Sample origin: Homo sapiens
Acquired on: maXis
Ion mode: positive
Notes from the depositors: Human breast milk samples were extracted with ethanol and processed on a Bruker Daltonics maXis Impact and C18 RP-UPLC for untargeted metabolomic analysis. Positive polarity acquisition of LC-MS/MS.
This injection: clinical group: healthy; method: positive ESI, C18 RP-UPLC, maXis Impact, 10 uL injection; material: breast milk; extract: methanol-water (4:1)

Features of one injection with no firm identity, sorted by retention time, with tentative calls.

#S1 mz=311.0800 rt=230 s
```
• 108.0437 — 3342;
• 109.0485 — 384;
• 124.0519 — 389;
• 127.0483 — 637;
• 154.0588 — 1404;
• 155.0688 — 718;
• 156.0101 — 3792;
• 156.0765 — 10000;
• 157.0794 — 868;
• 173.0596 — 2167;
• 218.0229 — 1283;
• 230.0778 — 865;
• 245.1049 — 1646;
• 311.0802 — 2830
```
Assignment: Likely Sulfadimethoxine, COc1cc(NS(=O)(=O)c2ccc(N)cc2)nc(OC)n1 (C12H14N4O4S, [M+H]+). Class: Benzene and substituted derivatives.
Chance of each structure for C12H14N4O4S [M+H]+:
- Sulfadimethoxine, COc1cc(NS(=O)(=O)c2ccc(N)cc2)nc(OC)n1, p=0.76
- sulphamoprine, COc1cc(OC)nc(NS(=O)(=O)c2ccc(N)cc2)n1, p=0.09
- Sulfadoxine, COc1ncnc(NS(=O)(=O)c2ccc(N)cc2)c1OC, p=0.05
- something else, p=0.10
Assigned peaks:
- 311.0802 C12H15N4O4S+ (precursor)
- 245.1049 C12H13N4O2+ loss of H2O2S
- 218.0229 C6H8N3O4S+ from *S(=O)(=O)Nc1cc(OC)nc(OC)n1
- 156.0765 C6H10N3O2+ from *Nc1cc(OC)nc(OC)n1
- 156.0101 C4H4N4OS+•
- 108.0437 C6H6NO+

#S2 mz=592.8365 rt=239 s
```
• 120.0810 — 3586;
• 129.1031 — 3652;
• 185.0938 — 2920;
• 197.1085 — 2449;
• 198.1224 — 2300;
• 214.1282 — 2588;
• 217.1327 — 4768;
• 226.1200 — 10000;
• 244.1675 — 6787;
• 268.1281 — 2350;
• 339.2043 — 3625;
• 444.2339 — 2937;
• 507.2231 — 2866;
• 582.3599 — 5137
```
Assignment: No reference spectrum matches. No formula scored well. Fragments with one fitting formula: 129.1031 C6H13N2O+, 120.0810 C8H10N+.

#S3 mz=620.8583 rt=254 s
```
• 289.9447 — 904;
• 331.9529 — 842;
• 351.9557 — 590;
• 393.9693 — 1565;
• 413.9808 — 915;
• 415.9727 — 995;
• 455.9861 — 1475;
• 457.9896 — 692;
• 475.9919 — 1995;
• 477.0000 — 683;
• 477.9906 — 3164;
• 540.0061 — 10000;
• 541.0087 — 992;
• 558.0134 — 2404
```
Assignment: Likely inorganic or metal-containing ion.

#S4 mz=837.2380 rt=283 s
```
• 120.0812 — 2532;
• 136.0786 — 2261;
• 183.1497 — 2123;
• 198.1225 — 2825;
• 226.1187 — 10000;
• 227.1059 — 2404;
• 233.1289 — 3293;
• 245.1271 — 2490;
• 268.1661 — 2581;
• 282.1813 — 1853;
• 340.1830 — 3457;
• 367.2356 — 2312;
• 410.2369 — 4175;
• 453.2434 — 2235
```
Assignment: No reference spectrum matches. No formula scored well. Fragments with one fitting formula: 120.0812 C8H10N+.

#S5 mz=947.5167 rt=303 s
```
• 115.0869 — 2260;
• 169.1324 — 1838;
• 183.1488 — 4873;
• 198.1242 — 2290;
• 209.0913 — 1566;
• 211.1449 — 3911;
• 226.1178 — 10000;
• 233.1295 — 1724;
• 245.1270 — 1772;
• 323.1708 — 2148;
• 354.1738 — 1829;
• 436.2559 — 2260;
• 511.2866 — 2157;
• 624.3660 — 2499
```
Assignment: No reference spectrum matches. No formula scored well. Fragments with one fitting formula: 115.0869 C5H11N2O+.

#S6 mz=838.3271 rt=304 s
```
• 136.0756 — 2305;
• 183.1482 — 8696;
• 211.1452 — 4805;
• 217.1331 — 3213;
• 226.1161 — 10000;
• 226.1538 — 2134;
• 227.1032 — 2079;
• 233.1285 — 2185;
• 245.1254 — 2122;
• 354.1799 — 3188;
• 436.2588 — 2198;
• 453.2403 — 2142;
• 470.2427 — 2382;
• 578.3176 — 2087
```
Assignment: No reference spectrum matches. No formula scored well.

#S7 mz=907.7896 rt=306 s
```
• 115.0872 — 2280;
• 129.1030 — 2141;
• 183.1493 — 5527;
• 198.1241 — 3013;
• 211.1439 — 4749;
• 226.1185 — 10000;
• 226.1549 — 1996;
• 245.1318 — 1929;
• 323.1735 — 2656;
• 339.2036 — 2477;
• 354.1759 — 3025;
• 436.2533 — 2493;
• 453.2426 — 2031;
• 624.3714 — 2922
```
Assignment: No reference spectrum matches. No formula scored well. Fragments with one fitting formula: 129.1030 C6H13N2O+, 115.0872 C5H11N2O+.

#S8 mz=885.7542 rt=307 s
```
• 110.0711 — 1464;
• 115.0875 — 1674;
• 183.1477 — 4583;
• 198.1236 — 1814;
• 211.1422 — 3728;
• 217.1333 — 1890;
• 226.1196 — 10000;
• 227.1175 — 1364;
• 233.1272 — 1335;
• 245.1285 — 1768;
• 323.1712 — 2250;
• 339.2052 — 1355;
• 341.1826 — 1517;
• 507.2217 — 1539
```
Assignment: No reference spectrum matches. No formula scored well. Fragments with one fitting formula: 115.0875 C5H11N2O+, 110.0711 C5H8N3+.

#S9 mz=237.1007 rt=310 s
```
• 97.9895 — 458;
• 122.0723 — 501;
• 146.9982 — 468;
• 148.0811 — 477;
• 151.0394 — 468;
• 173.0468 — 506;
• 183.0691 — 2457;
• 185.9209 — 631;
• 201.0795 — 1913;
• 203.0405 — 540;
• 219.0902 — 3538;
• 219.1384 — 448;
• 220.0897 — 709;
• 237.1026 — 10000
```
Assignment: Tentative composition C15H13N2O+. A better scan would help confirm this.

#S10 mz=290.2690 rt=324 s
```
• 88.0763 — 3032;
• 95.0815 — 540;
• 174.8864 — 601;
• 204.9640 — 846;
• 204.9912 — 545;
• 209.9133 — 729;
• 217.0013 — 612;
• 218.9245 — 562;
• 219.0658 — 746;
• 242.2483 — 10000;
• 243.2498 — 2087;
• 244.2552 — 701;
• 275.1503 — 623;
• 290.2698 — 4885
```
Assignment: Tentative composition C16H36NO3+.
Assigned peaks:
- 290.2698 C16H36NO3+ (precursor)
- 242.2483 C15H32NO+ loss of CH4O2
- 88.0763 C4H10NO+

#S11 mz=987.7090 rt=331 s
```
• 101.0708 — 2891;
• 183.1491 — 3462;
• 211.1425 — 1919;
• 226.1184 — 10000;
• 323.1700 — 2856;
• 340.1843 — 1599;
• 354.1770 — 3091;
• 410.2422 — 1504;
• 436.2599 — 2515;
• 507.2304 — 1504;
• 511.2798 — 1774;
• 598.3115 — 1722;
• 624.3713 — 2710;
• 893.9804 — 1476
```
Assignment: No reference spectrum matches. No formula scored well. Fragments with one fitting formula: 101.0708 C4H9N2O+.

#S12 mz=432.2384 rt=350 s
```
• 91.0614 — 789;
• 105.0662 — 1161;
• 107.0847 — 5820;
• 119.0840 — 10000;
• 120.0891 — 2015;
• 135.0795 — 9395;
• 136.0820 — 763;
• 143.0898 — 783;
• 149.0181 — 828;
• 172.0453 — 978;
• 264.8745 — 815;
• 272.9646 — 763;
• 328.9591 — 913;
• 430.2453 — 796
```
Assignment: Tentative composition C24H34NO6+.

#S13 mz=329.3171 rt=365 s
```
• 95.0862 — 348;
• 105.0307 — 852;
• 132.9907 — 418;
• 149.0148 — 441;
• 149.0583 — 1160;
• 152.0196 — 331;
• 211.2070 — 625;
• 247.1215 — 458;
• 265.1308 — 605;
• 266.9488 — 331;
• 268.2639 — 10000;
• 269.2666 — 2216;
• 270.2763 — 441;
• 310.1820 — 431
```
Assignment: [M+H]+ of C19H40N2O2; a weak lead is N,N-dimethyl-3-(tetradecanoylamino)propan-1-amine oxide, CCCCCCCCCCCCCC(=O)NCCC[N+](C)(C)[O-] or something close to it. A better scan would help confirm this.
Chance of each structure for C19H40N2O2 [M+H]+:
- N,N-dimethyl-3-(tetradecanoylamino)propan-1-amine oxide, CCCCCCCCCCCCCC(=O)NCCC[N+](C)(C)[O-], p=0.59
- something else, p=0.41
Assigned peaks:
- 268.2639 C17H34NO+ loss of C2H7NO
- 211.2070 C14H27O+ loss of C5H14N2O

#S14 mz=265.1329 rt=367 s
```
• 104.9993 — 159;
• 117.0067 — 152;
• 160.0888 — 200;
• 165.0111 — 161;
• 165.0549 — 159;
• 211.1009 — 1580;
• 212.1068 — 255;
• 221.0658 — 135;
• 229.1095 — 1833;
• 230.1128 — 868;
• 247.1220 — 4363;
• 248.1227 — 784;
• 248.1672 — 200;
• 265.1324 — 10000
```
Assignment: Tentative composition C17H17N2O+. A better scan would help confirm this.

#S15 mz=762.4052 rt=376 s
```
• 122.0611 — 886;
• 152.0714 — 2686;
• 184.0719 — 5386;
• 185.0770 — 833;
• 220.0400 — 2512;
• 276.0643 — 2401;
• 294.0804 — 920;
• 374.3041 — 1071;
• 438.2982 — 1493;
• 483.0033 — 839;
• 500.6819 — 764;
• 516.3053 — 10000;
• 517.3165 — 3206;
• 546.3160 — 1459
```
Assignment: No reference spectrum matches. No formula scored well. Precursor loses C12H20O10 to 438.2982. Fragments with one fitting formula: 152.0714 C8H10NO2+, 122.0611 C7H8NO+.

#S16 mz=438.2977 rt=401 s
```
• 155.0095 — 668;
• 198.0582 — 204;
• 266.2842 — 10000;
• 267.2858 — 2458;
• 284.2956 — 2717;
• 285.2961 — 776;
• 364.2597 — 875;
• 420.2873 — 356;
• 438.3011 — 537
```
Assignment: Probably LPE O-16:1, C21H44NO6P, as [M+H]+. A better scan would help confirm this.
Assigned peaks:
- 438.3011 C21H45NO6P+ (precursor)
- 364.2597 C18H39NO4P+ loss of C3H6O2
- 284.2956 C18H38NO+ loss of C3H7O5P
- 266.2842 C18H36N+ loss of C3H9O6P

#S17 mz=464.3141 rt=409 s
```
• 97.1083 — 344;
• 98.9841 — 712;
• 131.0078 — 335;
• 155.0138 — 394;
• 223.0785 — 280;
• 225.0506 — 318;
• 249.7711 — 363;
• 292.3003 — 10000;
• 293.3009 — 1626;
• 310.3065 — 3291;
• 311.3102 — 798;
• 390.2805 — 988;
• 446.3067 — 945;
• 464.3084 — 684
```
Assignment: Probably LPE O-18:2, C23H46NO6P, as [M+H]+. A better scan would help confirm this.
Assigned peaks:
- 292.3003 C20H38N+ loss of C3H9O6P
- 98.9841 H4O4P+

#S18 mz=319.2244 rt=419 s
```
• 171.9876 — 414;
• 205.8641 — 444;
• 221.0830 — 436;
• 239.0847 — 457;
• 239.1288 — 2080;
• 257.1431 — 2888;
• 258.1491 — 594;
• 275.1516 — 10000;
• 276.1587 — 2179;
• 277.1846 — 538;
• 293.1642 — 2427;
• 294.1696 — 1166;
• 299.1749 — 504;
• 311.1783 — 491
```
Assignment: Ion formula C18H32NaO3+; adduct and structure open. Another ion of the same compound would help confirm this. Some main peaks are unassigned, so the spectrum may be mixed.

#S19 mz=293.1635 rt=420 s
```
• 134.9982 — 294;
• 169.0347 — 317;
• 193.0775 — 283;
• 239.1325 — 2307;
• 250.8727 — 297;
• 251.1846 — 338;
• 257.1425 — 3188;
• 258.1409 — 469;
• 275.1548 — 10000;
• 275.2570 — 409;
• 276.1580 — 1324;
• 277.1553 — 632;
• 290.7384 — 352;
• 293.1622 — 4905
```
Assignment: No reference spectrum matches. No formula scored well. Precursor loses 2 H2O to 257.1425, 3 H2O to 239.1325.

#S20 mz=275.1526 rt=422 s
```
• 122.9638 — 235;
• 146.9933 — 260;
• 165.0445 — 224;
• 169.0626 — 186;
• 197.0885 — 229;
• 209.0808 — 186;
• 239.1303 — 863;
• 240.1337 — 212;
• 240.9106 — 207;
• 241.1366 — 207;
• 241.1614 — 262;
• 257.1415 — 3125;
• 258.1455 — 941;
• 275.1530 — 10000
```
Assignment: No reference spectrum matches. No formula scored well. Precursor loses H2O to 257.1415.

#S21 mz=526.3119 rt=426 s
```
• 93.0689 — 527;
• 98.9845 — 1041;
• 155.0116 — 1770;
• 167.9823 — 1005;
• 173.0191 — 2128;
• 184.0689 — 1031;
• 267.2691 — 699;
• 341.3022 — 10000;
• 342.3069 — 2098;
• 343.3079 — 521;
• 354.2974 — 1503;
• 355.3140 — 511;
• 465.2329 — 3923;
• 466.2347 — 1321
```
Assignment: Ion formula C24H49NO9P+; adduct and structure open.

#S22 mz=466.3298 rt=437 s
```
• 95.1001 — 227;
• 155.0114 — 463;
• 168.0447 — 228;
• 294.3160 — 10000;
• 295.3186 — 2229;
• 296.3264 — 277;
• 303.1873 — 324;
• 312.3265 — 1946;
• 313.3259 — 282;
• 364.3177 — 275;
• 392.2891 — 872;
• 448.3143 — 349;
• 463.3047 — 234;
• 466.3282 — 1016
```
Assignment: Probably LPE O-18:1, C23H48NO6P, as [M+H]+. A better scan would help confirm this.
Assigned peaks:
- 466.3282 C23H49NO6P+ (precursor)
- 312.3265 C20H42NO+ loss of C3H7O5P
- 294.3160 C20H40N+ loss of C3H9O6P
- 155.0114 C3H8O5P+

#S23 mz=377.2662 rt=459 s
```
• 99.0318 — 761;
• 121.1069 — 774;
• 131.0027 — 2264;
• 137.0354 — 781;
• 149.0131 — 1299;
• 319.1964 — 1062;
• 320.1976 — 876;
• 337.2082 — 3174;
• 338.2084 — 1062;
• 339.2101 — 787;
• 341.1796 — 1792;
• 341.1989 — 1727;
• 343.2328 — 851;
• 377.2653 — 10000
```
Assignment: Tentative composition C21H38NaO4+. Another ion of the same compound would help confirm this. Some main peaks are unassigned, so the spectrum may be mixed.

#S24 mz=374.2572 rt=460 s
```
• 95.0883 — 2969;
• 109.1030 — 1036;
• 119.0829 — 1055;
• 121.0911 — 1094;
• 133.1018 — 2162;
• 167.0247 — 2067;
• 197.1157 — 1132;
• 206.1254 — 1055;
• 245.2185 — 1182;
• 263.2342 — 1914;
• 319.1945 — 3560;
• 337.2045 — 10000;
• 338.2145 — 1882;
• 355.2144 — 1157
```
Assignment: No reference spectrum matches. No formula scored well. Fragments with one fitting formula: 133.1018 C10H13+.

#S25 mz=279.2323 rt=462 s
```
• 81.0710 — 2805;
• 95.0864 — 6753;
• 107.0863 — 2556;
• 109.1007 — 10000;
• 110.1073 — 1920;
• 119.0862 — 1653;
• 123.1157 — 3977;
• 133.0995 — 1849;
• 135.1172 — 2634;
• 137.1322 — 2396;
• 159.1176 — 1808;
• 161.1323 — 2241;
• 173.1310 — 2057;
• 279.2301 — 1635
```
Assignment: Ion formula C18H31O2+; adduct and structure open. A better scan would help confirm this.
Assigned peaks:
- 279.2301 C18H31O2+ (precursor)
- 161.1323 C12H17+ loss of C6H14O2
- 137.1322 C10H17+ loss of C8H14O2
- 135.1172 C10H15+ loss of C8H16O2
- 119.0862 C9H11+ loss of C9H20O2
- 109.1007 C8H13+ loss of C10H18O2
- 107.0863 C8H11+ loss of C10H20O2
- 95.0864 C7H11+ loss of C11H20O2

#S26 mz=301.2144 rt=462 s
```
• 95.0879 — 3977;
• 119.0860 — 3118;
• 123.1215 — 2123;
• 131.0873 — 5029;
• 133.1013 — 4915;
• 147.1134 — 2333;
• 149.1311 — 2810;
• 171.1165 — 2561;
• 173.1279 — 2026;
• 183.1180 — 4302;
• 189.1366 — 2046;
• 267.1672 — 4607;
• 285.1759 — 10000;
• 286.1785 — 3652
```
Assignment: Tentative composition C18H30NaO2+. A better scan would help confirm this. Some main peaks are unassigned, so the spectrum may be mixed.

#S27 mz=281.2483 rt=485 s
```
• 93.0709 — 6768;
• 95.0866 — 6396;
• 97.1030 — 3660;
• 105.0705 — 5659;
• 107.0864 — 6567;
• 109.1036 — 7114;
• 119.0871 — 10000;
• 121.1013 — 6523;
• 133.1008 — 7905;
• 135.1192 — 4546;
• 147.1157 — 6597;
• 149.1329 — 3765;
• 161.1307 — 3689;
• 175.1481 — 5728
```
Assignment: Ion formula C18H33O2+; adduct and structure open. A better scan would help confirm this.

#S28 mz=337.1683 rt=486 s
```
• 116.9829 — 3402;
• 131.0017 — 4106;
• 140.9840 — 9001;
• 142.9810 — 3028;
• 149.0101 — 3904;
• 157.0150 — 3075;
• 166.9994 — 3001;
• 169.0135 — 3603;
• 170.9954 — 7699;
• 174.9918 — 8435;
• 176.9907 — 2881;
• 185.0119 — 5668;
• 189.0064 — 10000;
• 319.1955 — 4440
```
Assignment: Likely metal adduct ion.

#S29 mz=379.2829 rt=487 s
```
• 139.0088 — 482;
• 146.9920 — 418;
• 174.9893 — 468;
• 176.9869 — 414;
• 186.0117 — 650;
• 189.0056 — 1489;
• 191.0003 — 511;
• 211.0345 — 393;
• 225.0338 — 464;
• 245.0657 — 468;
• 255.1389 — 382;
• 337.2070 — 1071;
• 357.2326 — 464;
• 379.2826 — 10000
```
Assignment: Tentative composition C21H40NaO4+. Another ion of the same compound would help confirm this.
